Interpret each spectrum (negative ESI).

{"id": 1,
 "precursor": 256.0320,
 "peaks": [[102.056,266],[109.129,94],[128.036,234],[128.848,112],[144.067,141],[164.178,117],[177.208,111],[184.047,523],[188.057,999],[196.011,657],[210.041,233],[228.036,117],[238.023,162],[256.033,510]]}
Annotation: Mass differences fit C2H4O2 to 196.011. The spectrum may be mixed. Observed at 1467 s. CE 37.

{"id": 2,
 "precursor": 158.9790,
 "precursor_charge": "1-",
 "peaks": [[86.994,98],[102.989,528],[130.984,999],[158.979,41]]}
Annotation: Likely magnesium adduct ion: MgC3H3O6-. Observed at 1465 s. CE 37.

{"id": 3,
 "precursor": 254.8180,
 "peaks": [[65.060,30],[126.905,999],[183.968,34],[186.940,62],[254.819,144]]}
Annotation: Reads as inorganic or metal-containing ion. Observed at 1467 s. CE 37.

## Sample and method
Organism or sample type: Mus musculus
MS platform: Thermo Q Exactive Plus Orbitrap
This injection: treatment: 5 mM glutamine resupply after glutamine-free medium; time: 60 min after glutamine; genotype: wild type; material: primary hepatocytes; chromatography: Other; HILICpak VT50 2D column (150 mm x 2.0 mm, 5 µm particle size, Shodex, Japan)
Project: GLS2KO vs WT mouse hepatocytes
